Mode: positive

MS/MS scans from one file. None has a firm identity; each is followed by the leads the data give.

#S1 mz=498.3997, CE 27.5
89.0602 = 999 [C4H9O2+], 133.0859 = 519 [C6H13O3+], 57.0707 = 351 [C4H9+], 481.3730 = 278 [C25H53O8+ loss of NH3], 71.0862 = 265 [C5H11+], 177.1120 = 230 [C8H17O4+], 85.1018 = 210 [C6H13+], 327.2013 = 143 [C14H31O8+], 243.2318 = 137 [C15H31O2+], 287.2573 = 87, 73.0654 = 55 [C4H9O+], 117.0910 = 51 [C6H13O2+], 99.1173 = 49 [C7H15+], 130.0863 = 49, 199.2055 = 46 [C13H27O+], 155.1792 = 44 [C11H23+], 107.0705 = 43 [C4H11O3+], 283.1760 = 32
ID: [M+NH4]+ of C25H52O8; a weak lead is CCCCCCCCCCCOCCOCCOCCOCCOCCOCCOCCO or something close to it. (p = 0.53).
Ranked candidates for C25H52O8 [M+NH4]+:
0.53 CCCCCCCCCCCOCCOCCOCCOCCOCCOCCOCCO
0.47 other

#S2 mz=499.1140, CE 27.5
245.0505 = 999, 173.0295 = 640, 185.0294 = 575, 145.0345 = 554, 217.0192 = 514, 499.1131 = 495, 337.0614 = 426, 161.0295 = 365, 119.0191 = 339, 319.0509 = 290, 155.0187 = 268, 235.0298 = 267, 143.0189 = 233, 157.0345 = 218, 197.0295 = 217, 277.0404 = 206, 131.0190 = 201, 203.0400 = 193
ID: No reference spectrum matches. Formula candidates: C22H24N2NaO8S+ 0.15. Neutral losses: C6H10O5 to 337.0614, C6H12O6 to 319.0509.

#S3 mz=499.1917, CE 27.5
319.1282 = 999 [C16H19N2O5+], 319.0450 = 767, 166.0499 = 497 [C8H8NO3+], 283.1077 = 388, 139.0389 = 338 [C7H7O3+], 301.1181 = 299 [C16H17N2O4+], 152.0705 = 270 [C8H10NO2+], 111.0443 = 166 [C6H7O2+], 153.0181 = 119 [C7H5O4+], 271.1075 = 99 [C15H15N2O3+], 182.0448 = 98 [C8H8NO4+], 126.0914 = 87 [C7H12NO+], 85.0290 = 83 [C4H5O2+], 176.0342 = 82 [C9H6NO3+], 289.1183 = 70 [C15H17N2O4+], 181.0495 = 68 [C9H9O4+], 91.0548 = 53 [C7H7+], 227.1174 = 53 [C14H15N2O+]
ID: Likely formula C22H30N2O11 ([M+H]+, ion C22H31N2O11+). (p = 0.78)

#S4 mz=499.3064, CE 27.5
318.0369 = 999, 145.1011 = 877 [C11H13+], 119.0856 = 803 [C9H11+], 187.1479 = 786 [C14H19+], 159.1168 = 627 [C12H15+], 451.2838 = 600 [C29H39O4+ loss of CH4O2], 105.0701 = 579 [C8H9+], 319.0441 = 530, 157.1012 = 529 [C12H13+], 131.0855 = 518 [C10H11+], 173.1325 = 513 [C13H17+], 139.0389 = 485 [C7H7O3+], 185.1325 = 454 [C14H17+], 107.0857 = 447 [C8H11+], 171.1167 = 439 [C13H15+], 205.1221 = 437 [C13H17O2+], 133.1011 = 420 [C10H13+], 199.1480 = 420 [C15H19+]
ID: Ion formula C30H43O6+; adduct and structure open. Class: Prenol lipids. (p = 1.00)

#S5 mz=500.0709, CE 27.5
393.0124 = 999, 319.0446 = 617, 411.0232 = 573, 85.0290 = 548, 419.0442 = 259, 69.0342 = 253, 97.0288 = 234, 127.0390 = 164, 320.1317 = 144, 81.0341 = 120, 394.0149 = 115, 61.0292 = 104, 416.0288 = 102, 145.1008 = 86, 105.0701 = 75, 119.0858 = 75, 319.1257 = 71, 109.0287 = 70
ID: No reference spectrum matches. No confident formula. Small ions: 145.1008 C11H13+, 127.0390 C6H7O3+, 119.0858 C9H11+, 109.0287 C6H5O2+, 105.0701 C8H9+, 97.0288 C5H5O2+, 85.0290 C4H5O2+.

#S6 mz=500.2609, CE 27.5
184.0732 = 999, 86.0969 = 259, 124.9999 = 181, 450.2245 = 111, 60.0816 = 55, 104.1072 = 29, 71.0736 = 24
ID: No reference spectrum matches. Formula candidates: C21H43NO10P+ 0.45; C26H39NNaO7+ 0.29. Small ions: 86.0969 C5H12N+.

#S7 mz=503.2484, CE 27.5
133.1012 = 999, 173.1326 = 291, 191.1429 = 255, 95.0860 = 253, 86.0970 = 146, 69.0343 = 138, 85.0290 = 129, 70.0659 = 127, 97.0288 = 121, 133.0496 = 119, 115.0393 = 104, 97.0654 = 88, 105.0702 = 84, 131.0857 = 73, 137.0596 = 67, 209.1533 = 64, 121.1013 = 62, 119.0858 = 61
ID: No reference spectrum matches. No confident formula. Small ions: 173.1326 C13H17+, 133.1012 C10H13+, 133.0496 C5H9O4+, 131.0857 C10H11+, 121.1013 C9H13+, 119.0858 C9H11+, 115.0393 C5H7O3+, 105.0702 C8H9+, 97.0654 C6H9O+, 97.0288 C5H5O2+, 95.0860 C7H11+, 86.0970 C5H12N+, 85.0290 C4H5O2+.

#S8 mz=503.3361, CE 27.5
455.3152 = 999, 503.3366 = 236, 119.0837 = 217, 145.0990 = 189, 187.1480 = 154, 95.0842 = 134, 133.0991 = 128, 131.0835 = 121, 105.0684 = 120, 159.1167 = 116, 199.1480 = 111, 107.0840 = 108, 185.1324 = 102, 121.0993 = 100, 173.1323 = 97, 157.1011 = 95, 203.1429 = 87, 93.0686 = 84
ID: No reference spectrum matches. No confident formula. Small ions: 173.1323 C13H17+, 159.1167 C12H15+, 157.1011 C12H13+.

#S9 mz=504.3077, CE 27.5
335.2575 = 999 [C21H35O3+], 170.0575 = 648 [C4H13NO4P+], 72.0814 = 625 [C4H10N+], 67.0550 = 341 [C5H7+], 81.0705 = 276 [C6H9+], 95.0859 = 228 [C7H11+], 93.0703 = 189 [C7H9+], 79.0548 = 166 [C6H7+], 107.0856 = 84 [C8H11+], 55.0550 = 83 [C4H7+], 91.0546 = 81 [C7H7+], 57.0343 = 78 [C3H5O+], 69.0706 = 76 [C5H9+], 109.1014 = 70 [C8H13+], 121.1014 = 68 [C9H13+], 105.0703 = 56 [C8H9+], 119.0856 = 54 [C9H11+], 98.9844 = 31
ID: [M+H]+ of C25H46NO7P; a weak lead is CCC=CCC=CCC=CCCCCCCCC(=O)OCC(O)COP(=O)(O)OCCN(C)C or something close to it. Class: Glycerophospholipids. (p = 0.50).
Ranked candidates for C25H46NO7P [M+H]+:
0.32 CCC=CCC=CCC=CCCCCCCCC(=O)OCC(O)COP(=O)(O)OCCN(C)C
0.04 CCC=CCC=CCC=CCCCCCCCC(=O)OC(CO)COP(=O)(O)OCCN(C)C (in silico)
0.64 other

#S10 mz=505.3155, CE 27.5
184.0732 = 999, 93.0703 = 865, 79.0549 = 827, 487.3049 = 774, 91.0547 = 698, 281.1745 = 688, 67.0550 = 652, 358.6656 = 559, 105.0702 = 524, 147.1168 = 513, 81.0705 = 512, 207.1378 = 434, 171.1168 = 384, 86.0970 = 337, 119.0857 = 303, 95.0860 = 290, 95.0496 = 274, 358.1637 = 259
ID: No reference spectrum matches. No confident formula. Neutral losses: H2O to 487.3049. Small ions: 171.1168 C13H15+, 147.1168 C11H15+, 119.0857 C9H11+, 105.0702 C8H9+, 95.0860 C7H11+, 95.0496 C6H7O+, 93.0703 C7H9+, 91.0547 C7H7+, 86.0970 C5H12N+.

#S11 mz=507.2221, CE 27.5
303.0496 = 999 [C15H11O7+], 137.0596 = 270 [C8H9O2+], 151.0752 = 225 [C9H11O2+], 85.0290 = 186 [C4H5O2+], 163.0752 = 176 [C10H11O2+], 69.0342 = 154 [C4H5O+], 81.0341 = 137 [C5H5O+], 131.0491 = 130 [C9H7O+], 175.0753 = 106 [C11H11O2+], 191.0703 = 102 [C11H11O3+], 109.0287 = 96 [C6H5O2+], 177.0546 = 90 [C10H9O3+], 307.1171 = 87 [C16H19O6+], 217.0856 = 78 [C13H13O3+], 147.0439 = 77 [C9H7O2+], 127.0389 = 74 [C6H7O3+], 179.0703 = 74 [C10H11O3+], 187.0599 = 68 [C8H11O5+]
ID: Tentative composition C26H35O10+. (p = 0.87)

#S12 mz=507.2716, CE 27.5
335.2575 = 999 [C21H35O3+], 67.0549 = 289 [C5H7+], 81.0704 = 277 [C6H9+], 98.9846 = 223 [H4O4P+], 95.0860 = 204 [C7H11+], 93.0703 = 183 [C7H9+], 79.0548 = 146 [C6H7+], 107.0859 = 88 [C8H11+], 91.0547 = 87 [C7H7+], 55.0550 = 86 [C4H7+], 109.1014 = 83 [C8H13+], 69.0706 = 80 [C5H9+], 57.0343 = 77 [C3H5O+], 105.0703 = 71 [C8H9+], 121.1014 = 67 [C9H13+], 173.0212 = 50 [C3H10O6P+], 119.0854 = 45 [C9H11+], 133.1009 = 44 [C10H13+]
ID: Likely the lipid LPG 18:3 (C24H43O9P, [M+H]+). (p = 0.83)

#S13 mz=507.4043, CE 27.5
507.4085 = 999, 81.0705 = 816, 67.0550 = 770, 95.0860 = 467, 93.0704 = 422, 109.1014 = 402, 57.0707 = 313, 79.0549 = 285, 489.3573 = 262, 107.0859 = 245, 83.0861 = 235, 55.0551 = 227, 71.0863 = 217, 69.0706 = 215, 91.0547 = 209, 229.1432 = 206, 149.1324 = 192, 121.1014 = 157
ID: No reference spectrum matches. No confident formula. Small ions: 149.1324 C11H17+, 121.1014 C9H13+, 109.1014 C8H13+, 107.0859 C8H11+, 95.0860 C7H11+, 93.0704 C7H9+, 91.0547 C7H7+, 83.0861 C6H11+, 81.0705 C6H9+.

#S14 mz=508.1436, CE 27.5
329.0647 = 999 [C17H13O7+], 346.0916 = 841 [C17H16NO7+], 311.0545 = 838 [C17H11O6+], 283.0598 = 382 [C16H11O5+], 137.0233 = 246 [C7H5O3+], 192.0654 = 241 [C10H10NO3+], 303.0494 = 226 [C15H11O7+], 273.0757 = 185 [C15H13O5+], 164.0704 = 169 [C9H10NO2+], 328.0825 = 169 [C17H14NO6+], 163.0388 = 157 [C9H7O3+], 153.0183 = 143 [C7H5O4+], 85.0290 = 132 [C4H5O2+], 166.0860 = 95 [C9H12NO2+], 237.0552 = 87 [C15H9O3+], 329.0291 = 74 [C16H9O8+], 69.0342 = 66 [C4H5O+], 149.0597 = 65 [C9H9O2+]
ID: Tentative composition C23H26NO12+. (p = 0.70)

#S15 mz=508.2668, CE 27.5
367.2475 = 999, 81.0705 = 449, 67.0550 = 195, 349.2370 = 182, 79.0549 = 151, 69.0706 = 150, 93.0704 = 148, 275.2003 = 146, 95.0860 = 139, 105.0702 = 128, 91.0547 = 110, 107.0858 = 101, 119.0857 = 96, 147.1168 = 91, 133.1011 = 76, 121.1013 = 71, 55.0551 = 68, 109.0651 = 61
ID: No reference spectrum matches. No confident formula. Neutral losses: C2H8NO4P to 367.2475. Small ions: 147.1168 C11H15+, 133.1011 C10H13+, 121.1013 C9H13+, 119.0857 C9H11+, 109.0651 C7H9O+, 107.0858 C8H11+, 105.0702 C8H9+, 95.0860 C7H11+, 93.0704 C7H9+, 91.0547 C7H7+.

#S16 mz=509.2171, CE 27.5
137.0597 = 999 [C8H9O2+], 161.0597 = 590 [C10H9O2+], 151.0753 = 459 [C9H11O2+], 207.1013 = 314 [C12H15O3+], 189.0909 = 307 [C12H13O2+], 175.0753 = 256 [C11H11O2+], 355.1537 = 252 [C21H23O5+], 195.1014 = 228 [C11H15O3+], 311.1279 = 216 [C19H19O4+], 297.1122 = 203 [C18H17O4+], 337.1431 = 173 [C21H21O4+], 91.0547 = 152 [C7H7+], 509.2167 = 143 [C29H33O8+ precursor], 161.0960 = 127 [C11H13O+], 265.0853 = 114 [C17H13O3+], 163.0755 = 97 [C10H11O2+], 367.1539 = 96 [C22H23O5+], 277.0860 = 91 [C18H13O3+]
ID: Likely formula C29H32O8 ([M+H]+, ion C29H33O8+). (p = 0.83)

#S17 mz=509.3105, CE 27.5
81.0705 = 999 [C6H9+], 95.0859 = 690 [C7H11+], 67.0550 = 543 [C5H7+], 69.0706 = 542 [C5H9+], 79.0548 = 516 [C6H7+], 109.1014 = 503 [C8H13+], 93.0703 = 502 [C7H9+], 107.0858 = 436 [C8H11+], 55.0550 = 422 [C4H7+], 459.2742 = 398 [C27H39O6+ loss of CH6O2], 91.0547 = 340 [C7H7+], 97.1015 = 339 [C7H13+], 121.1013 = 330 [C9H13+], 385.2377 = 304, 83.0861 = 302 [C6H11+], 477.2848 = 302 [C27H41O7+ loss of CH4O], 95.0497 = 301 [C6H7O+], 289.0523 = 284
ID: Tentative composition C28H45O8+. (p = 0.89)

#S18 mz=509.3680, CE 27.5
81.0705 = 999 [C6H9+], 95.0860 = 929 [C7H11+], 109.1014 = 613 [C8H13+], 69.0706 = 586 [C5H9+], 123.1169 = 386 [C9H15+], 293.2834 = 312, 83.0861 = 299 [C6H11+], 67.0549 = 290 [C5H7+], 107.0860 = 239 [C8H11+], 151.1481 = 234 [C11H19+], 137.1325 = 231 [C10H17+], 311.2941 = 228 [C20H39O2+], 55.0550 = 219 [C4H7+], 149.1325 = 215 [C11H17+], 97.1016 = 209 [C7H13+], 93.0704 = 171 [C7H9+], 111.1171 = 163 [C8H15+], 57.0706 = 152 [C4H9+]
ID: Tentative composition C26H53O9+. (p = 0.58)

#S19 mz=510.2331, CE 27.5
177.0909 = 999 [C11H13O2+], 163.0753 = 395 [C10H11O2+], 137.0596 = 219 [C8H9O2+], 221.1169 = 171 [C13H17O3+], 331.1539 = 156 [C19H23O5+], 131.0491 = 154 [C9H7O+], 151.0753 = 125 [C9H11O2+], 103.0546 = 67 [C8H7+], 287.1268 = 47, 73.0292 = 36, 313.1435 = 35, 189.0913 = 30, 255.1017 = 30, 175.0751 = 28, 91.0547 = 25, 227.1063 = 24, 195.1014 = 23, 57.0343 = 21
ID: [M+NH4]+ of C25H32O10; a weak lead is COc1cc(C2Oc3c(OC)cc(CCCO)cc3C2COC2OCC(O)C(O)C2O)ccc1O or something close to it. Class: 2-arylbenzofuran flavonoids. (p = 0.52).
Ranked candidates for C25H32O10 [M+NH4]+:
0.37 COc1cc(C2Oc3c(OC)cc(CCCO)cc3C2COC2OCC(O)C(O)C2O)ccc1O
0.03 COc1cc(C2Oc3c(OC)cc(CCCO)cc3C2COC2OC(CO)C(O)C2O)ccc1O
0.03 COc1cc(C2Oc3c(OC)cc(CCCOC4OCC(O)C(O)C4O)cc3C2CO)ccc1O (in silico)
0.57 other

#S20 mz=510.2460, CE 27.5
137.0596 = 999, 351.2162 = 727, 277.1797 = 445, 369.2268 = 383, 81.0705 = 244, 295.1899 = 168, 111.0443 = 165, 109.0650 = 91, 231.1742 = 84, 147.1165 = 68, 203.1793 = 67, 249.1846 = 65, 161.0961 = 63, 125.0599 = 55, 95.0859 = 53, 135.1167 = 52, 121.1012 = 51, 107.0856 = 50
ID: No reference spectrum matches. Formula candidates: C22H41NO10P+ 0.74; C27H37NNaO7+ 0.23. Assuming C22H41NO10P+: peaks explained: 369.2268 C20H33O6+, 351.2162 C20H31O5+, 295.1899 C17H27O4+, 277.1797 C17H25O3+, 249.1846 C16H25O2+, 231.1742 C16H23O+, 203.1793 C15H23+, 161.0961 C11H13O+, 147.1165 C11H15+, 137.0596 C8H9O2+, 135.1167 C10H15+, 125.0599 C7H9O2+, 121.1012 C9H13+, 111.0443 C6H7O2+, 109.0650 C7H9O+, 107.0856 C8H11+, 95.0859 C7H11+, 81.0705 C6H9+. Neutral losses: C2H8NO4P to 369.2268.

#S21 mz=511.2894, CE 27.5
275.2003 = 999 [C18H27O2+], 349.2370 = 487 [C21H33O4+], 67.0550 = 327 [C5H7+], 81.0705 = 327 [C6H9+], 93.0703 = 262 [C7H9+], 61.0292 = 260 [C2H5O2+], 85.0289 = 259 [C4H5O2+], 79.0548 = 229 [C6H7+], 91.0547 = 215 [C7H7+], 105.0702 = 213 [C8H9+], 97.0288 = 190 [C5H5O2+], 107.0858 = 185 [C8H11+], 127.0390 = 183 [C6H7O3+], 95.0860 = 180 [C7H11+], 133.1012 = 172 [C10H13+], 81.0341 = 169 [C5H5O+], 119.0856 = 169 [C9H11+], 131.0856 = 158 [C10H11+]
ID: Tentative composition C27H43O9+. (p = 0.81)

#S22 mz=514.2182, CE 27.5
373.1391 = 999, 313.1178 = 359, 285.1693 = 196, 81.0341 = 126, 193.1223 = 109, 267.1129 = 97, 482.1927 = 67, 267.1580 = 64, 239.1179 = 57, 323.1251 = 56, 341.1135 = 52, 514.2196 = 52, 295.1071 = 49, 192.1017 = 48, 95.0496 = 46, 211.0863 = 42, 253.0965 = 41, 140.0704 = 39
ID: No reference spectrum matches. Formula candidates: C26H32N3O8+ 0.71. Top candidate: [M+H]+ of C26H31N3O8. Assuming C26H32N3O8+: fragments: 482.1927 C25H28N3O7+, 373.1391 C19H21N2O6+, 341.1135 C18H17N2O5+, 323.1251 C15H19N2O6+, 313.1178 C17H17N2O4+, 295.1071 C17H15N2O3+, 285.1693 C15H25O5+, 267.1129 C16H15N2O2+, 253.0965 C15H13N2O2+, 239.1179 C15H15N2O+, 211.0863 C13H11N2O+, 193.1223 C12H17O2+, 192.1017 C11H14NO2+, 95.0496 C6H7O+, 81.0341 C5H5O+.

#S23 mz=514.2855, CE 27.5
285.1695 = 999, 81.0341 = 836 [C5H5O+], 193.1222 = 741 [C12H17O2+], 373.1389 = 546, 267.1588 = 509 [C15H23O4+], 95.0496 = 236 [C6H7O+], 313.1172 = 206, 83.0862 = 203 [C6H11+], 323.1245 = 155, 309.1695 = 139, 175.1118 = 136 [C12H15O+], 111.0807 = 115 [C7H11O+], 81.0707 = 101 [C6H9+], 157.1007 = 98 [C12H13+], 192.1018 = 91 [C11H14NO2+], 79.0548 = 88 [C6H7+], 67.0549 = 86 [C5H7+], 91.0547 = 86 [C7H7+]
ID: Likely formula C22H40O12 ([M+NH4]+, ion C22H44NO12+). (p = 0.81)

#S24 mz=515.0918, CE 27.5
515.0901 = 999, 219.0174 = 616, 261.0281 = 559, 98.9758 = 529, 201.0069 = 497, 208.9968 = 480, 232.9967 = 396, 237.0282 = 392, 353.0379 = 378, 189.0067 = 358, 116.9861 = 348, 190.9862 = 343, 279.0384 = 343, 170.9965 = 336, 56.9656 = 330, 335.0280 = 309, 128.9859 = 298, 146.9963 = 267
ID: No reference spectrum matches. No confident formula. Neutral losses: C6H12O6 to 335.0280, C12H20O10 to 190.9862.

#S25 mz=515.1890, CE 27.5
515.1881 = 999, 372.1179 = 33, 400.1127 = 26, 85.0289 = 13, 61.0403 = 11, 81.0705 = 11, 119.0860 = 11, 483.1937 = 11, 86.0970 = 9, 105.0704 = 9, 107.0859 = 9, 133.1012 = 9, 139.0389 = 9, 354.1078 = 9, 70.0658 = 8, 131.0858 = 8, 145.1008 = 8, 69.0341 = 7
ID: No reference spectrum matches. No confident formula. Small ions: 145.1008 C11H13+, 139.0389 C7H7O3+, 133.1012 C10H13+, 131.0858 C10H11+, 119.0860 C9H11+, 107.0859 C8H11+, 105.0704 C8H9+, 86.0970 C5H12N+, 85.0289 C4H5O2+, 69.0341 C4H5O+.
